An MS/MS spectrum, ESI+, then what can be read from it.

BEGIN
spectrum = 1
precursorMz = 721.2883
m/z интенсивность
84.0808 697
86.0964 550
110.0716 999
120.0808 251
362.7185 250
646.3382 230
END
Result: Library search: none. No confident formula. By mass alone: 120.0808 C8H10N+, 110.0716 C5H8N3+, 86.0964 C5H12N+, 84.0808 C5H10N+. The spectrum may be mixed. RT 1053 s. Energy setting: 50.

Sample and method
Species: Homo sapiens (uninfected)
MS platform: Thermo Orbitrap Exploris 240
Time: 8 h
Material: red blood cells
Treatment: vehicle (DMSO)
Health: uninfected
Sample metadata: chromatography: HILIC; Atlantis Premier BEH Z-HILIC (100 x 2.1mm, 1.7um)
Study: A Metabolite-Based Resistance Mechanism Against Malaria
